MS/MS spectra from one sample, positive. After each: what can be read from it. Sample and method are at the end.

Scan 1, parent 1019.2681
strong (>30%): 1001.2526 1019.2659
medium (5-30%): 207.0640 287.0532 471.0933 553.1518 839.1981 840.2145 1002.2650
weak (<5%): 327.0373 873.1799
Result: Neutral losses: H2O to 1001.2526, C6H12O6 to 839.1981. tR 3.8 min.

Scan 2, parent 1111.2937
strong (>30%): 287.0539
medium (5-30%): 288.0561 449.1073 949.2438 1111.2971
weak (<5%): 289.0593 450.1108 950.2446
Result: Tentative composition C52H55O27+. Another ion of the same compound would help confirm this. tR 3.9 min.
Annotated peaks: 287.0539 C15H11O6+

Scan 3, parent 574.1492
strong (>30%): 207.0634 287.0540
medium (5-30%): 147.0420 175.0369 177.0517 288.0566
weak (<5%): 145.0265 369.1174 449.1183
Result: Ranked ion formulas (unconfirmed): C34H24NO8+ (score 0.15, explains 97%). tR 4.0 min.

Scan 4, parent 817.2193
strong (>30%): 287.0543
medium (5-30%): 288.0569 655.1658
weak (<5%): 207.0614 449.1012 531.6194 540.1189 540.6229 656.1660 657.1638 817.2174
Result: Ion C38H41O20+, likely [M]+ of C38H41O20; structure open. tR 4.0 min.
Annotated peaks: 207.0614 C11H11O4+; 287.0543 C15H11O6+; 817.2174 precursor
Candidates for C38H41O20 [M]+, with the chance of each: COc1cc(C=CC(=O)OCC2OC(Oc3cc4c(OC5OC(CO)C(O)C(O)C5O)cc(O)cc4[o+]c3-c3ccc(O)c(O)c3)C(O)C(O)C2O)cc(OC)c1O (0.12); COc1cc(C=CC(=O)OCC2OC(Oc3cc(O)cc4[o+]c(-c5ccc(O)c(O)c5)c(OC5OC(CO)C(O)C(O)C5O)cc34)C(O)C(O)C2O)cc(OC)c1O (in silico) (0.04); something else (0.84)

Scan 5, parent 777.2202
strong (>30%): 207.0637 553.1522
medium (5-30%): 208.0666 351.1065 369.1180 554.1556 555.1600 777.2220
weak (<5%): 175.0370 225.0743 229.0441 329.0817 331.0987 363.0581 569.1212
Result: The ion is C34H42NaO19+. tR 4.2 min.

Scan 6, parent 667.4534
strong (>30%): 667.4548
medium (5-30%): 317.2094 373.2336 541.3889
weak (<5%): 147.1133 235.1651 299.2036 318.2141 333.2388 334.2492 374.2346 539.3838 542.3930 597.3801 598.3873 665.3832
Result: Ion C39H64NaO7+, likely [M+Na]+ of C39H64O7; structure open. tR 8.9 min.
Annotated peaks: 541.3889 C34H53O5+; 667.4548 precursor
Candidates for C39H64O7 [M+Na]+, with the chance of each: DG(9D3/9D3/0:0), CCCc1oc(CCCCCCCCC(=O)OCC(CO)OC(=O)CCCCCCCCc2oc(CCC)c(C)c2C)c(C)c1C (0.42); something else (0.58)

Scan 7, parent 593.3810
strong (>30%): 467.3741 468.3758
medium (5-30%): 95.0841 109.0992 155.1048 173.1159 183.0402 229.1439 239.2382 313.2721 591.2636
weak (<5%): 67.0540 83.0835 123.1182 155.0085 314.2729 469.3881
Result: Ion C30H58O9P+, likely [M+H]+ of C30H57O9P; structure open. tR 9.2 min.
Annotated peaks: 95.0841 C7H11+; 109.0992 C8H13+; 155.1048 C9H15O2+; 173.1159 C9H17O3+; 229.1439 C12H21O4+; 313.2721 C19H37O3+; 467.3741 C28H51O5+; 469.3881 C28H53O5+
Candidates for C30H57O9P [M+H]+, with the chance of each: CCCCCCCCCCCCCCCC(=O)OCC(COP(=O)(O)OCC)OC(=O)CCCCCCCC=O (in silico) (0.20); something else (0.80)

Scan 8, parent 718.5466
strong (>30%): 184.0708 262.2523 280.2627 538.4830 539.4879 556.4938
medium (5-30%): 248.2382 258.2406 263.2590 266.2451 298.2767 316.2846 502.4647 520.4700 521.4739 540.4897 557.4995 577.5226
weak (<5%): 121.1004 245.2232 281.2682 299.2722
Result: Neutral losses: C6H10O5 to 556.4938, C6H12O6 to 538.4830. tR 9.3 min.

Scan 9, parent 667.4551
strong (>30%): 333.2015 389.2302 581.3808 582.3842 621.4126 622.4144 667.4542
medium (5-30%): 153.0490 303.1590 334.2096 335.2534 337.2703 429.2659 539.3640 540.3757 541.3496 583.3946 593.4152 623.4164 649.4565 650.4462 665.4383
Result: Neutral losses: C2H6O to 621.4126. Ranked ion formulas (unconfirmed): C34H68O10P+ (score 0.15, explains 95%). tR 9.8 min.

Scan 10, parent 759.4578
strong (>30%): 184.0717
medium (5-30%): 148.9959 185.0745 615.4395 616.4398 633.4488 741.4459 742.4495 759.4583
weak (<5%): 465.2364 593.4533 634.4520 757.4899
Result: Neutral losses: H2O to 741.4459. Ranked ion formulas (unconfirmed): C42H67N2O8S+ (score 0.12, explains 96%); C45H63N2O8+ (score 0.10, explains 93%). tR 9.8 min.

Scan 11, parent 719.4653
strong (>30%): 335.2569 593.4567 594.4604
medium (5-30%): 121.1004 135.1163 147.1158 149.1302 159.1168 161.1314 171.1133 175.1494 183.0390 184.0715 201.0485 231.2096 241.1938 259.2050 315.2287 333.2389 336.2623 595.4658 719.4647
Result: [M+H]+ of C41H67O8P; a weak lead is CCC=CCC=CCC=CCC=CCCCCC(=O)OC(COC(=O)CCCCCCCC=CCC=CCC=CCC)COP(=O)(O)OCC or something close to it. tR 9.9 min.
Annotated peaks: 121.1004 C9H13+; 135.1163 C10H15+; 147.1158 C11H15+; 149.1302 C11H17+; 159.1168 C12H15+; 161.1314 C12H17+; 171.1133 C13H15+; 183.0390 C5H12O5P+; 201.0485 C5H14O6P+; 231.2096 C17H27+; 241.1938 C18H25+; 259.2050 C18H27O+; 315.2287 C21H31O2+; 333.2389 C21H33O3+; 335.2569 C21H35O3+; 719.4647 precursor
Candidates for C41H67O8P [M+H]+, with the chance of each: CCC=CCC=CCC=CCC=CCCCCC(=O)OC(COC(=O)CCCCCCCC=CCC=CCC=CCC)COP(=O)(O)OCC (0.59); something else (0.41)

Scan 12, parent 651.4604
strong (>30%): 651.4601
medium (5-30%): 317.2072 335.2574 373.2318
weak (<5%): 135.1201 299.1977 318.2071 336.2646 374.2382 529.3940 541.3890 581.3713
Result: Ion C39H64NaO6+, likely [M+Na]+ of C39H64O6; structure open. tR 9.9 min.
Annotated peaks: 335.2574 C21H35O3+; 541.3890 C34H53O5+; 581.3713 C34H54NaO6+; 651.4601 precursor

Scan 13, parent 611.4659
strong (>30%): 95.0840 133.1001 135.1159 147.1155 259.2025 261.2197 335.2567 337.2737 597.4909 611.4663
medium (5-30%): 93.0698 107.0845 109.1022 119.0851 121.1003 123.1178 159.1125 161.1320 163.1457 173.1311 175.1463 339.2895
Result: Tentative composition C39H63O5+. tR 9.9 min.
Annotated peaks: 93.0698 C7H9+; 95.0840 C7H11+; 107.0845 C8H11+; 119.0851 C9H11+; 121.1003 C9H13+; 133.1001 C10H13+; 135.1159 C10H15+; 147.1155 C11H15+; 161.1320 C12H17+; 163.1457 C12H19+; 173.1311 C13H17+; 175.1463 C13H19+; 259.2025 C18H27O+; 261.2197 C18H29O+; 335.2567 C21H35O3+; 337.2737 C21H37O3+; 339.2895 C21H39O3+; 611.4663 precursor

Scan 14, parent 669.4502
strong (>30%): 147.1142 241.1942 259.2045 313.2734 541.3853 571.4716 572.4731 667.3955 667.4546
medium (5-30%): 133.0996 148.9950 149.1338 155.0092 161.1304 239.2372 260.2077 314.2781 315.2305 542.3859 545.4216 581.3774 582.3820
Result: Ion C37H66O8P+, likely [M+H]+ of C37H65O8P; structure open. tR 10.0 min.
Annotated peaks: 133.0996 C10H13+; 147.1142 C11H15+; 155.0092 C3H8O5P+; 161.1304 C12H17+; 239.2372 C16H31O+; 241.1942 C18H25+; 259.2045 C18H27O+; 313.2734 C19H37O3+; 315.2305 C21H31O2+; 545.4216 C31H62O5P+; 571.4716 C37H63O4+

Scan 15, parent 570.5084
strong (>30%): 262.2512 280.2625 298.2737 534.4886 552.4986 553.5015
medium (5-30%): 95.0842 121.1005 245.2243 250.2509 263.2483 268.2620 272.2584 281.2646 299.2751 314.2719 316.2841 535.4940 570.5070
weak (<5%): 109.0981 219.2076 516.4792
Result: Ion C34H68NO5+, likely [M+H]+ of C34H67NO5; structure open. tR 10.3 min.
Annotated peaks: 95.0842 C7H11+; 121.1005 C9H13+; 219.2076 C16H27+; 245.2243 C18H29+; 250.2509 C17H32N+; 262.2512 C18H32N+; 268.2620 C17H34NO+; 272.2584 C16H34NO2+; 280.2625 C18H34NO+; 298.2737 C18H36NO2+; 316.2841 C18H38NO3+; 534.4886 C34H64NO3+; 552.4986 C34H66NO4+; 570.5070 precursor

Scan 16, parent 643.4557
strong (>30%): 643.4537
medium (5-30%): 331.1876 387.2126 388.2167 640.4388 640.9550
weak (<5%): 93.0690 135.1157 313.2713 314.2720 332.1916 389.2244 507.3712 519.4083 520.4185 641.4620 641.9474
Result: Ion C37H64NaO7+, likely [M+Na]+ of C37H64O7; structure open. This scan alone may not settle the call. tR 10.3 min.
Annotated peaks: 93.0690 C7H9+; 135.1157 C10H15+; 313.2713 C19H37O3+; 387.2126 C21H32NaO5+; 507.3712 C32H52NaO3+; 519.4083 C34H56NaO2+; 643.4537 precursor

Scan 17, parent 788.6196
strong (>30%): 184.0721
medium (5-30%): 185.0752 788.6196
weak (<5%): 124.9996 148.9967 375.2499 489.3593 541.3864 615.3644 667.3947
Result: Probably PC 36:1, C44H86NO8P, as [M+H]+. tR 10.4 min.

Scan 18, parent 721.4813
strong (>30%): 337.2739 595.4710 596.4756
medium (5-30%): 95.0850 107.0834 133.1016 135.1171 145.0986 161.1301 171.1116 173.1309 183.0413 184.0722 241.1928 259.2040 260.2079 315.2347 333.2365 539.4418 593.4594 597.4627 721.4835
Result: Ion C41H70O8P+, likely [M+H]+ of C41H69O8P; structure open. tR 10.4 min.
Annotated peaks: 95.0850 C7H11+; 107.0834 C8H11+; 133.1016 C10H13+; 135.1171 C10H15+; 145.0986 C11H13+; 161.1301 C12H17+; 173.1309 C13H17+; 241.1928 C18H25+; 259.2040 C18H27O+; 333.2365 C21H33O3+; 337.2739 C21H37O3+; 593.4594 C36H66O4P+
Candidates for C41H69O8P [M+H]+, with the chance of each: CCC=CCC=CCC=CCC=CCCCCC(=O)OC(COC(=O)CCCCCCCC=CCC=CCCCCC)COP(=O)(O)OCC (0.53); CCC=CCC=CCC=CCCCCCCCCCC(=O)OC(COC(=O)CCCCCC=CCC=CCC=CCC)COP(=O)(O)OCC (0.03); something else (0.44)

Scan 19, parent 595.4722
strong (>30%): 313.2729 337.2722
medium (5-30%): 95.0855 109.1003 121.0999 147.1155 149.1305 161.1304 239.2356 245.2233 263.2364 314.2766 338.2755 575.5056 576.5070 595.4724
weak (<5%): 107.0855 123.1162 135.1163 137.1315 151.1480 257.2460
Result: Small ions: 95.0855 C7H11+. Ranked ion formulas (unconfirmed): C39H63O4+ (score 0.17, explains 89%). tR 10.6 min.

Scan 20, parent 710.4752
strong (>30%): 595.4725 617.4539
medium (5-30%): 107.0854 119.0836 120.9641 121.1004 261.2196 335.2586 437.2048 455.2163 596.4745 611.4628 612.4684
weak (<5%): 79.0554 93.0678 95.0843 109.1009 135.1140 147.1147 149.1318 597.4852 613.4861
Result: Tentative composition C39H69NO8P+. tR 10.6 min.

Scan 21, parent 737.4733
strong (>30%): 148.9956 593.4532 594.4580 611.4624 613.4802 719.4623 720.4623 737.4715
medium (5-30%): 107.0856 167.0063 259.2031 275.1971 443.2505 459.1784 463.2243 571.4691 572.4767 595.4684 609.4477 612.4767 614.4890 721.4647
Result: Neutral losses: H2O to 719.4623. Small ions: 107.0856 C8H11+. Ranked ion formulas (unconfirmed): C43H65N2O8+ (score 0.17, explains 97%). tR 11.3 min.

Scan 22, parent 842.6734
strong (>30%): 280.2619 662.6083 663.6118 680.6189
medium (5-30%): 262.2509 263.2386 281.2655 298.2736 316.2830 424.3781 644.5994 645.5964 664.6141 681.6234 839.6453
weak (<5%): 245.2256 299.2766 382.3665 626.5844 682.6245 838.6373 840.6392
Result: Neutral losses: C6H10O5 to 680.6189, C6H12O6 to 662.6083. tR 11.3 min.

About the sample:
Source given for the study: food metagenome
Instrument: maXis
Sample: material: red cabbage; food source: plant; method: C18 reverse phase UHPLC, maXis Impact HD, ESI positive, LC-MS/MS; extract: ethanol-water (19:1)
Data set: GFOP - Food - Italy - Italy plate1
